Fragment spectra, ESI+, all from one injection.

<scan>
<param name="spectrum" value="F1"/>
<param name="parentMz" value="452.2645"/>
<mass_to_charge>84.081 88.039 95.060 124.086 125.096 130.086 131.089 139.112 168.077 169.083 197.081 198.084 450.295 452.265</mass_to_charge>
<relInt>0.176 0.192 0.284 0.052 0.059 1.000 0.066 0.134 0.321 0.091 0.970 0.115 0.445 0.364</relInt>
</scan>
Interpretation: By mass alone: 139.112 C9H15O+, 130.086 C6H12NO2+, 125.096 C8H13O+, 124.086 C6H10N3+, 95.060 C5H7N2+, 88.039 C3H6NO2+, 84.081 C5H10N+. Elutes at 8.1 min.

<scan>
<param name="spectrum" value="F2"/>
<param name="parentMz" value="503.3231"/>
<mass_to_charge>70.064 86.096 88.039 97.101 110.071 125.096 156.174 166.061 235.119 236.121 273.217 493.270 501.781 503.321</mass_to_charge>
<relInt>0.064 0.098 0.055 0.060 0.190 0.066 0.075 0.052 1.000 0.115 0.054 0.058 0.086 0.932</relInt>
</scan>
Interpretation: By mass alone: 156.174 C10H22N+, 125.096 C8H13O+, 110.071 C5H8N3+, 97.101 C7H13+, 88.039 C3H6NO2+, 86.096 C5H12N+, 70.064 C4H8N+. Elutes at 8.3 min.

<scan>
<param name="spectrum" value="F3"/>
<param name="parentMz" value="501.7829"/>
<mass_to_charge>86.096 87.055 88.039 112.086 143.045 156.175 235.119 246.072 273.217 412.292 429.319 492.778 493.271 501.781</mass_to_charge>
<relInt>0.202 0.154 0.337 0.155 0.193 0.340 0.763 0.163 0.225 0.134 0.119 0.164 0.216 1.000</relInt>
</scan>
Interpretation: By mass alone: 156.175 C10H22N+, 143.045 C5H7N2O3+, 112.086 C5H10N3+, 88.039 C3H6NO2+, 87.055 C3H7N2O+, 86.096 C5H12N+. Elutes at 8.4 min.

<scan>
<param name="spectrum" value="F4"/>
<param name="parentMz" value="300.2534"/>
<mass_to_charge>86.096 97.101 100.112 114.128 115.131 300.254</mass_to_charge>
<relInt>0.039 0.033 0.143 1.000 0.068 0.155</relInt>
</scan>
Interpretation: The ion is C17H34NO3+. A better scan would help confirm this. Elutes at 8.5 min.
Peaks: 300.254 C17H34NO3+ precursor; 114.128 C7H16N+; 100.112 C6H14N+

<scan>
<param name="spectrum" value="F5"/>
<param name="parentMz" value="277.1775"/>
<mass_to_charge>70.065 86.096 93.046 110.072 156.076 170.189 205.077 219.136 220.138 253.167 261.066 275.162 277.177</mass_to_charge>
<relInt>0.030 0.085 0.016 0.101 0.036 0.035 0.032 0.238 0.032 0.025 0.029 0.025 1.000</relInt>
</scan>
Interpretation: By mass alone: 170.189 C11H24N+, 86.096 C5H12N+, 70.065 C4H8N+. Elutes at 8.5 min.

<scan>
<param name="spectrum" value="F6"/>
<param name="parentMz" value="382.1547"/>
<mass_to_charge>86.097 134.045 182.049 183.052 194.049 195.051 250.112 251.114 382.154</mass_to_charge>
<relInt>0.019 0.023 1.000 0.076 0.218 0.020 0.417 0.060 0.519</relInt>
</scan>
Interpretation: [M+H]+ of C16H23N5O4S, probably CSc1nc(NCC=C(C)C)c2ncn(C3OC(CO)C(O)C3O)c2n1. Elutes at 8.6 min.
Peaks: 382.154 C16H24N5O4S+ precursor; 250.112 C11H16N5S+; 194.049 C7H8N5S+; 182.049 C6H8N5S+
Possible structures for C16H23N5O4S [M+H]+ (probability): CSc1nc(NCC=C(C)C)c2ncn(C3OC(CO)C(O)C3O)c2n1 (77%); none of these (23%)

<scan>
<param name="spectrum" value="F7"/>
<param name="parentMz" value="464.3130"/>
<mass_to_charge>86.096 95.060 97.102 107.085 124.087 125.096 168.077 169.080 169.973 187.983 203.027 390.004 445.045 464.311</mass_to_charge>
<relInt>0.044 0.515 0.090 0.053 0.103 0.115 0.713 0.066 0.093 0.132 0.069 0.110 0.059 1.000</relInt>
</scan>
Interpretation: By mass alone: 168.077 C7H10N3O2+, 125.096 C8H13O+, 107.085 C8H11+, 97.102 C7H13+, 95.060 C5H7N2+, 86.096 C5H12N+. Elutes at 8.7 min.

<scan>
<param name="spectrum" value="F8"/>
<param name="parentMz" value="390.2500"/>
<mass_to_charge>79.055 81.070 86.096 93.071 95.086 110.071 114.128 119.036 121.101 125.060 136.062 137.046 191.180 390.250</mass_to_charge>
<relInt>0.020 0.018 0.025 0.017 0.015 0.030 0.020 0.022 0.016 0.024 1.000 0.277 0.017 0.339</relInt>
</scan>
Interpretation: Not annotated. Elutes at 8.9 min.

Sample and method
Source: Pseudoalteromonas
Instrument: impact II
Extract: fresh (wet) material
Material: bacterial culture from coral isolate
